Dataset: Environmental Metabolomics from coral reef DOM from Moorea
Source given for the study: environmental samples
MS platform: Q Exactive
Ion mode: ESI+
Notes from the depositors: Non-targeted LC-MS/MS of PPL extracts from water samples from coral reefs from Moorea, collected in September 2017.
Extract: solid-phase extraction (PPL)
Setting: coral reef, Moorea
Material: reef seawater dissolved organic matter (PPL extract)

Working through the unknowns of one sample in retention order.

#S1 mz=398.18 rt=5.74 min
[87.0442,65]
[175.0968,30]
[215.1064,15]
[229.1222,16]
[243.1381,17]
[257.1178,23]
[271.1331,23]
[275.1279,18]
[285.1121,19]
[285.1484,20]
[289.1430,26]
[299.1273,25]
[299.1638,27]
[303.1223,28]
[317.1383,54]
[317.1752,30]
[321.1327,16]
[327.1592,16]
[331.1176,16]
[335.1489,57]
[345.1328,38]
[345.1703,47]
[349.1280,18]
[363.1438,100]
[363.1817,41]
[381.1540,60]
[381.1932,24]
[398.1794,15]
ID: Low-mass fragments fit 87.0442 C4H7O2+. No formula scored well. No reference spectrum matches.

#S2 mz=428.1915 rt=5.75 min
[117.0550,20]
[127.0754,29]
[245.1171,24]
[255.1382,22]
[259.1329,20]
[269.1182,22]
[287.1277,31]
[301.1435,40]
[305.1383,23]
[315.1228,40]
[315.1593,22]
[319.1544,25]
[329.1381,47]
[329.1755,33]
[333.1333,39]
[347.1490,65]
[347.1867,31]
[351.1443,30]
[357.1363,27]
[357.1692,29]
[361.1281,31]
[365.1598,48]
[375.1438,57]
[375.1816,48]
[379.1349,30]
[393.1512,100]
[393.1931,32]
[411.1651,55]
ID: Low-mass fragments fit 127.0754 C7H11O2+, 117.0550 C5H9O3+. No formula scored well. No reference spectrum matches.

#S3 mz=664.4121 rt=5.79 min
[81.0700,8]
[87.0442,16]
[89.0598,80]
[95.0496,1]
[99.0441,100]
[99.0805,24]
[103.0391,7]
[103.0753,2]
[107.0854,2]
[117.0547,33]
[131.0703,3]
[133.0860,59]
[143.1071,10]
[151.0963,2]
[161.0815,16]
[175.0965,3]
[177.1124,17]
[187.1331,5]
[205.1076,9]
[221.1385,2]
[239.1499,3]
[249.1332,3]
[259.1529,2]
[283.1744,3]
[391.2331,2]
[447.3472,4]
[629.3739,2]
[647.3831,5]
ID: Low-mass fragments fit 133.0860 C6H13O3+, 99.0441 C5H7O2+, 89.0598 C4H9O2+. Commonly read as 133.0860 (polyethylene glycol unit), 89.0598 (polyethylene glycol unit), though other structures fit. No formula scored well. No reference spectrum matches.

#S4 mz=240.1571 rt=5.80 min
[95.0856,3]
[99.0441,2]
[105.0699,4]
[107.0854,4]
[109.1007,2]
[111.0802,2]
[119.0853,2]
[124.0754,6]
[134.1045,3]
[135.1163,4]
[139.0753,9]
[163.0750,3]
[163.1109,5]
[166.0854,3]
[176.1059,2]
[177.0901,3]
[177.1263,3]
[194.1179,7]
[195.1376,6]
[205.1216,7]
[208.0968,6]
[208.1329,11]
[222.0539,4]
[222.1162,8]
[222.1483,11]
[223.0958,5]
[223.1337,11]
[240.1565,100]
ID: Low-mass fragments fit 109.1007 C8H13+. No formula scored well. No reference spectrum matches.

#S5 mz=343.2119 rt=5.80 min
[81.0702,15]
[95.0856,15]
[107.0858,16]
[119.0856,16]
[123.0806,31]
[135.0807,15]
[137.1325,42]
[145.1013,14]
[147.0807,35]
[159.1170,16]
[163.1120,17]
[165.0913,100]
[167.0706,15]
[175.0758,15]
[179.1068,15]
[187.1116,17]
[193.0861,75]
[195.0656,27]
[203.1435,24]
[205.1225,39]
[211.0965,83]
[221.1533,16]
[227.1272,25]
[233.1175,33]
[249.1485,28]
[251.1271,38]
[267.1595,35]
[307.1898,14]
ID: Low-mass fragments fit 165.0913 C10H13O2+, 137.1325 C10H17+, 123.0806 C8H11O+. No formula scored well. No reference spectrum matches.

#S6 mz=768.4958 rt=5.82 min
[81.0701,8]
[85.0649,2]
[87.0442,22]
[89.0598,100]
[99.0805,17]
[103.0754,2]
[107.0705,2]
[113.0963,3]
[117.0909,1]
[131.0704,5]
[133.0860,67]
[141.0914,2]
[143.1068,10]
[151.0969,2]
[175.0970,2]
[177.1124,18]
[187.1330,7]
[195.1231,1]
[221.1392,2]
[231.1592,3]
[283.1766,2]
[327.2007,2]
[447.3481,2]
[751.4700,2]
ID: Low-mass fragments fit 133.0860 C6H13O3+, 89.0598 C4H9O2+, 87.0442 C4H7O2+. Commonly read as 133.0860 (polyethylene glycol unit), 89.0598 (polyethylene glycol unit), though other structures fit. No formula scored well. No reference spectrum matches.

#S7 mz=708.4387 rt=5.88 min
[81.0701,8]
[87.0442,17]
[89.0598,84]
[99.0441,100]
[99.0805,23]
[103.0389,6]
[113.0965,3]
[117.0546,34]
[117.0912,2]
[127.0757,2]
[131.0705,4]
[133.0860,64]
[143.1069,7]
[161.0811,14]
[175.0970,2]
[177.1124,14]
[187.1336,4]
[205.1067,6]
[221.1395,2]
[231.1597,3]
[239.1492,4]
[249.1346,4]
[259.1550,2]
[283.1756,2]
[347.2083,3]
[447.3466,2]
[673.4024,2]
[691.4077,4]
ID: Low-mass fragments fit 133.0860 C6H13O3+, 99.0441 C5H7O2+, 89.0598 C4H9O2+. Commonly read as 133.0860 (polyethylene glycol unit), 89.0598 (polyethylene glycol unit), though other structures fit. No formula scored well. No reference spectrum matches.

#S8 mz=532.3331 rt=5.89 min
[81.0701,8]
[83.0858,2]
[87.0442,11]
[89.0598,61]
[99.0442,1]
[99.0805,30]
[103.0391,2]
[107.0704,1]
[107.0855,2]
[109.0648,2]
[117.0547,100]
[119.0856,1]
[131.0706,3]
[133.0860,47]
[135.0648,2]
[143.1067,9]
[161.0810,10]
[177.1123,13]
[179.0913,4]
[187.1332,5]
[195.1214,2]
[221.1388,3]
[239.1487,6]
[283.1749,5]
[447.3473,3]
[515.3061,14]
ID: Low-mass fragments fit 133.0860 C6H13O3+, 117.0547 C5H9O3+, 89.0598 C4H9O2+. Commonly read as 133.0860 (polyethylene glycol unit), 89.0598 (polyethylene glycol unit), though other structures fit. No formula scored well. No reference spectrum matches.

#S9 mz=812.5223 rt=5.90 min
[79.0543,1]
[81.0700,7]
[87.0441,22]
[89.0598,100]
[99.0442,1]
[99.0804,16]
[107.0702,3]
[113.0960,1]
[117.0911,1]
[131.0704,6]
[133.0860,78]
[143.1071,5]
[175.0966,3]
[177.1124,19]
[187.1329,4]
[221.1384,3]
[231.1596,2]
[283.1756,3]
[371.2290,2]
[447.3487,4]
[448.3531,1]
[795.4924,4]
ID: Low-mass fragments fit 133.0860 C6H13O3+, 89.0598 C4H9O2+, 87.0441 C4H7O2+. Commonly read as 133.0860 (polyethylene glycol unit), 89.0598 (polyethylene glycol unit), though other structures fit. No formula scored well. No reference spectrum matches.

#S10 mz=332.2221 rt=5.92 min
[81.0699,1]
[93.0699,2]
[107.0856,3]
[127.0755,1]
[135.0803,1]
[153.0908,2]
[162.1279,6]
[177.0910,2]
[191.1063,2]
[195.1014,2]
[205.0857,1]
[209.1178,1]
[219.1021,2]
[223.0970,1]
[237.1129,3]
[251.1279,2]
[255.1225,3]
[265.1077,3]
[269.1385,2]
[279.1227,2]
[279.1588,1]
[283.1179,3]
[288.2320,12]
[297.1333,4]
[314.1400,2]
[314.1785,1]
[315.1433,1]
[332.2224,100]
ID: Low-mass fragments fit 162.1279 C11H16N+, 107.0856 C8H11+, 93.0699 C7H9+. No formula scored well. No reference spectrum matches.

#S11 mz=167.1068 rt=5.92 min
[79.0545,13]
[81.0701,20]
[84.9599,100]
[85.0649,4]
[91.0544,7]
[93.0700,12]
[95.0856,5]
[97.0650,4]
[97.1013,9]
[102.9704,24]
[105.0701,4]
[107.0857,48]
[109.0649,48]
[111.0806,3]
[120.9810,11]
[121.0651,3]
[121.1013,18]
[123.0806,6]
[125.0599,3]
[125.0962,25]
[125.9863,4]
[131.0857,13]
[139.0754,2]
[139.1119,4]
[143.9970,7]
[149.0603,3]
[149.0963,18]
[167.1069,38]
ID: Low-mass fragments fit 125.0962 C8H13O+, 109.0649 C7H9O+, 107.0857 C8H11+. No formula scored well. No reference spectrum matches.

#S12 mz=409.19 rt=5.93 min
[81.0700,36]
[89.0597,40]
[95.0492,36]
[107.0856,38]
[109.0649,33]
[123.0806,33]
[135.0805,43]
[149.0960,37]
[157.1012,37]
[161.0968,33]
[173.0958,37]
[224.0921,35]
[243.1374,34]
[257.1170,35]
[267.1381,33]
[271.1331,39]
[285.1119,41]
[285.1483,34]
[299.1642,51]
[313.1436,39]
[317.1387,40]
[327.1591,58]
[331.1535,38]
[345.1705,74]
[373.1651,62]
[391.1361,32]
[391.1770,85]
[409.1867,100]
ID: Likely calcium adduct ion: CaC17H36NO5Cl+. Estimated probability 0.65.

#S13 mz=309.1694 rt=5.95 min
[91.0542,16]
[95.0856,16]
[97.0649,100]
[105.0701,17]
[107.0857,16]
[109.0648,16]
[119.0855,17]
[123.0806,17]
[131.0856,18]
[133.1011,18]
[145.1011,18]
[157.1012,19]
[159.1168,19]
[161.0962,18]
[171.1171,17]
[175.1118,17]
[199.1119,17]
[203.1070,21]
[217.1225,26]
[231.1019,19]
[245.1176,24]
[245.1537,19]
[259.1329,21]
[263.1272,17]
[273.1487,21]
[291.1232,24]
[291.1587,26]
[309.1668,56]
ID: Low-mass fragments fit 159.1168 C12H15+, 157.1012 C12H13+, 97.0649 C6H9O+. No formula scored well. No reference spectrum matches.

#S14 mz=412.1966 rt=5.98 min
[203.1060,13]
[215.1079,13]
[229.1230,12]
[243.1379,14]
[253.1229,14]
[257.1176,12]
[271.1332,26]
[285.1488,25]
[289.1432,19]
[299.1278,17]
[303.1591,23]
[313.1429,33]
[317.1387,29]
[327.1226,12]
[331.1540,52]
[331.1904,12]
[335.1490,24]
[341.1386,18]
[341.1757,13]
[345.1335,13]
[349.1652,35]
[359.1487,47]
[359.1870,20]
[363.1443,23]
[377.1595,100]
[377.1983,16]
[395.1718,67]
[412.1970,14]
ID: No formula scored well. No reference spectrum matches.

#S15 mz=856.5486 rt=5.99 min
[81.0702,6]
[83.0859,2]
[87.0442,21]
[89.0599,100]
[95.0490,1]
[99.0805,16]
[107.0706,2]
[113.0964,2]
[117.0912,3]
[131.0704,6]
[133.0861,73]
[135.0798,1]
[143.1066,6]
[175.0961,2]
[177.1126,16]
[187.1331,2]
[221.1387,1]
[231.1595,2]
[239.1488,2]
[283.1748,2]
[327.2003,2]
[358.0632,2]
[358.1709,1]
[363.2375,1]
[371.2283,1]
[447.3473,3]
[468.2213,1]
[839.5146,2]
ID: Low-mass fragments fit 133.0861 C6H13O3+, 89.0599 C4H9O2+, 87.0442 C4H7O2+. Commonly read as 133.0861 (polyethylene glycol unit), 89.0599 (polyethylene glycol unit), though other structures fit. No formula scored well. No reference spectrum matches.
